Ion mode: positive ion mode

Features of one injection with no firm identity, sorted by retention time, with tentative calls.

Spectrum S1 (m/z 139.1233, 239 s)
55.0547 1 C4H7+ (loss of C4H8N2)
56.9653 7
69.0703 1 C5H9+ (loss of C3H6N2)
70.0654 7 C4H8N+ (loss of C4H7N)
70.9421 2
72.0811 3 C4H10N+ (loss of C4H5N)
72.9374 4
74.0967 13 C4H12N+ (loss of C4H3N)
81.0338 1
81.0700 2 C6H9+ (loss of C2H6N2)
84.0808 1 C5H10N+ (loss of C3H5N)
85.0285 1
91.8878 1
93.0700 2 C7H9+ (loss of CH6N2)
95.0604 1 C5H7N2+ (loss of C3H8)
95.0855 3 C7H11+ (loss of CH4N2)
96.0808 3 C6H10N+ (loss of C2H5N)
97.0649 3
97.0761 3 C5H9N2+ (loss of C3H6)
98.0966 11 C6H12N+ (loss of C2H3N)
98.9613 1
99.0915 1 C5H11N2+ (loss of C3H4)
111.0554 1
111.0919 4 C6H11N2+ (loss of C2H4)
111.9685 3
113.9639 6
116.9663 1
116.9720 5
121.0398 3
121.1014 2
123.0554 1
124.1124 3
129.9792 1
131.9745 1
137.0775 1
139.1233 100 precursor
Best ion formula, uncertain: C8H15N2+. The call may need more than this one scan.

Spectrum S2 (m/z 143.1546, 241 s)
62.9294 5
70.0655 4 C4H8N+ (loss of C4H11N)
72.0811 30 C4H10N+ (loss of C4H9N)
79.0181 15
84.9598 65
85.0762 10 C4H9N2+ (loss of C4H10)
86.0965 5 C5H12N+ (loss of C3H7N)
88.0232 7
98.0601 6
98.0965 9 C6H12N+ (loss of C2H7N)
100.1122 60 C6H14N+ (loss of C2H5N)
102.9703 8
103.9557 10
114.1154 100
115.1187 6
120.0239 15
121.9664 47
122.0195 12
143.1546 20 precursor
Likely formula C8H18N2 ([M+H]+, ion C8H19N2+).

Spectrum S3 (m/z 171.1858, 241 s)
55.0547 4 C4H7+
72.0447 8
72.0811 10 C4H10N+ (loss of C6H13N)
83.0857 6 C6H11+ (loss of C4H12N2)
86.0965 8 C5H12N+ (loss of C5H11N)
88.9527 8
89.0710 13
95.0856 4
100.1121 92 C6H14N+ (loss of C4H9N)
101.1154 6
111.0806 6
113.1075 28 C6H13N2+ (loss of C4H10)
128.1437 8 C8H18N+ (loss of C2H5N)
130.0084 4
130.9668 5
137.0964 7
142.1468 100
143.1499 7
148.0187 5
148.9770 8
150.0144 10
154.1229 18
171.1857 21 precursor
Likely formula C10H22N2 ([M+H]+, ion C10H23N2+).

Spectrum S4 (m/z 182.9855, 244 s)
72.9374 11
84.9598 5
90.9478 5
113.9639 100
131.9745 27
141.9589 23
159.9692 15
Likely inorganic or metal-containing ion.

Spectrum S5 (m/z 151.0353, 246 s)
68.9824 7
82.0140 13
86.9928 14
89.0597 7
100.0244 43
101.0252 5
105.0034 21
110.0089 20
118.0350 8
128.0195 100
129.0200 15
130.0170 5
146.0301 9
Likely magnesium adduct ion: MgC5H7N2O2+.

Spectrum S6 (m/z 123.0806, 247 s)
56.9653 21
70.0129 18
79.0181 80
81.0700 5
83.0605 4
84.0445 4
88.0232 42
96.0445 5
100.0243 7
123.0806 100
Likely formula C8H10O ([M+H]+, ion C8H11O+).

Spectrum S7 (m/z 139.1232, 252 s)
56.9427 1
56.9652 7
57.9353 1
70.0654 7 C4H8N+ (loss of C4H7N)
72.0811 2 C4H10N+ (loss of C4H5N)
72.9375 2
74.0967 15 C4H12N+ (loss of C4H3N)
79.0544 1 C6H7+ (loss of C2H8N2)
81.0337 1
81.0700 2 C6H9+ (loss of C2H6N2)
84.0810 1 C5H10N+ (loss of C3H5N)
85.0285 2
88.9526 1
93.0700 2 C7H9+ (loss of CH6N2)
95.0604 2 C5H7N2+ (loss of C3H8)
95.0856 2 C7H11+ (loss of CH4N2)
96.0808 3 C6H10N+ (loss of C2H5N)
97.0649 3
97.0760 4 C5H9N2+ (loss of C3H6)
98.0602 1
98.0965 11 C6H12N+ (loss of C2H3N)
98.9613 1
111.0555 1
111.0918 4 C6H11N2+ (loss of C2H4)
111.9685 4
112.9668 2
113.9638 6
116.9721 5
121.0399 3
121.1014 1
123.0802 1
124.1125 4
125.1075 1 C7H13N2+ (loss of CH2)
129.9793 1
131.9745 2
139.1233 100 precursor
Best ion formula, uncertain: C8H15N2+. The call may need more than this one scan.

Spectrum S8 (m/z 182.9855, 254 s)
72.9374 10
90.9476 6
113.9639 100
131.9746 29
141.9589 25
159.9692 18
Likely inorganic or metal-containing ion.

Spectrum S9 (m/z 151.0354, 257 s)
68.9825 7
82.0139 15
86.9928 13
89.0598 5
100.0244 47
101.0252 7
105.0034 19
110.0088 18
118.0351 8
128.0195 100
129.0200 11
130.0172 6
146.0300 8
Likely magnesium adduct ion: MgC5H7N2O2+.

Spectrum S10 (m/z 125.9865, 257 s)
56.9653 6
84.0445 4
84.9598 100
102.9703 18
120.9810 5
Likely calcium adduct ion: CaC3H4NO2+.

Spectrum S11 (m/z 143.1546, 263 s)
62.9294 9
72.0811 32 C4H10N+ (loss of C4H9N)
79.0181 18
84.9598 59
85.0761 8 C4H9N2+ (loss of C4H10)
86.0966 5 C5H12N+ (loss of C3H7N)
88.0232 5
98.0601 6
98.0965 10 C6H12N+ (loss of C2H7N)
100.1121 57 C6H14N+ (loss of C2H5N)
102.9703 10
103.9557 16
113.1075 4 C6H13N2+ (loss of C2H6)
114.1153 100
115.1186 7
120.0238 17
121.9664 66
122.0194 11
143.1545 20 precursor
Likely formula C8H18N2 ([M+H]+, ion C8H19N2+).

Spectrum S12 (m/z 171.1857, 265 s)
55.0548 5 C4H7+
69.0701 4 C5H9+
72.0447 14
72.0811 14 C4H10N+ (loss of C6H13N)
83.0857 9 C6H11+ (loss of C4H12N2)
86.0966 7 C5H12N+ (loss of C5H11N)
88.0758 6
88.9527 17
89.0710 27
89.9399 6
100.1121 100 C6H14N+ (loss of C4H9N)
101.1156 6
109.1014 8
111.0807 10
113.0601 5
113.1075 24 C6H13N2+ (loss of C4H10)
122.0195 7
125.0964 8
128.1436 8 C8H18N+ (loss of C2H5N)
130.9667 8
132.0041 5
137.0965 7
141.1390 5 C8H17N2+ (loss of C2H6)
142.1468 90
143.1501 5
148.0271 5
148.9771 9
150.0143 19
154.1228 24
171.1859 19 precursor
Likely formula C10H22N2 ([M+H]+, ion C10H23N2+).
Ranked candidates for C10H22N2 [M+H]+: 0.14 N,N,N',N'-tetraethylethene-1,2-diamine, CCN(C=CN(CC)CC)CC | 0.86 none of these

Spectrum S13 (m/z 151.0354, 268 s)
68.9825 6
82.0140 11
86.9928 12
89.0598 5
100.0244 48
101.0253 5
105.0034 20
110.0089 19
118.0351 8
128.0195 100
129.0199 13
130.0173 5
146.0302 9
Likely magnesium adduct ion: MgC5H7N2O2+.

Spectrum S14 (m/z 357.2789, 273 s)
81.0703 30 C6H9+
90.9767 47
93.0703 25 C7H9+
95.0855 44 C7H11+
105.0703 20 C8H9+
107.0861 13 C8H11+
109.1014 18 C8H13+
117.0704 11 C9H9+
119.0861 22 C9H11+
121.0653 12 C8H9O+
121.1015 36 C9H13+
123.1174 11 C9H15+
133.1019 29 C10H13+
135.1171 34 C10H15+
145.1019 28 C11H13+
147.0807 34 C10H11O+
147.1176 26 C11H15+
149.1330 21 C11H17+
161.0598 37 C10H9O2+
161.1331 24 C12H17+
173.0966 17 C12H13O+
175.1491 21 C13H19+
195.1389 11 C12H19O2+
211.1489 12 C16H19+
215.1799 17 C16H23+
220.9355 28
237.0913 12
247.1701 15 C16H23O2+
261.1850 13 C17H25O2+ (loss of C7H12)
265.1600 28
283.1708 15
288.9231 13
293.1534 36
295.1705 16
311.1652 17
357.2787 100 precursor
Ion formula C24H37O2+; adduct and structure open. Class: Steroids and steroid derivatives.

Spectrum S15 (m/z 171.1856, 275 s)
55.0547 5 C4H7+
67.0546 7 C5H7+
69.0703 6 C5H9+
72.0447 19
72.0811 13 C4H10N+ (loss of C6H13N)
83.0857 7 C6H11+ (loss of C4H12N2)
86.0965 9 C5H12N+ (loss of C5H11N)
88.9526 17
89.0710 24
95.0855 5
97.0077 4
100.1121 100 C6H14N+ (loss of C4H9N)
106.9633 5
109.1014 12
111.0806 11
113.1074 22 C6H13N2+ (loss of C4H10)
119.0858 5
122.0194 5
125.0965 5
128.1436 5 C8H18N+ (loss of C2H5N)
130.9668 7
132.0040 6
137.0964 7
142.1468 76
143.1499 6
148.0185 4
148.0276 5
148.9772 9
150.0143 17
154.1228 28
171.1856 21 precursor
Likely formula C10H22N2 ([M+H]+, ion C10H23N2+).

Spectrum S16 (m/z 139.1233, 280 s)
56.9653 5
58.0655 1 C3H8N+ (loss of C5H7N)
69.0703 1 C5H9+ (loss of C3H6N2)
70.0654 6 C4H8N+ (loss of C4H7N)
70.9420 1
71.0607 1 C3H7N2+ (loss of C5H8)
72.0810 3 C4H10N+ (loss of C4H5N)
72.9374 2
74.0967 18 C4H12N+ (loss of C4H3N)
81.0336 2
81.0701 2 C6H9+ (loss of C2H6N2)
83.0856 1 C6H11+ (loss of C2H4N2)
84.0808 1 C5H10N+ (loss of C3H5N)
85.0285 2
86.0651 1
93.0700 2 C7H9+ (loss of CH6N2)
95.0855 3 C7H11+ (loss of CH4N2)
96.0807 4 C6H10N+ (loss of C2H5N)
97.0651 1
97.0761 4 C5H9N2+ (loss of C3H6)
98.0964 11 C6H12N+ (loss of C2H3N)
109.0288 1
111.0554 1
111.0918 6 C6H11N2+ (loss of C2H4)
111.9685 4
112.0590 1
113.9639 6
114.0893 1
116.9721 8
121.0399 4
121.1014 2
124.1001 1
124.1122 2
125.1078 1 C7H13N2+ (loss of CH2)
139.1233 100 precursor
Best ion formula, uncertain: C8H15N2+. The call may need more than this one scan.
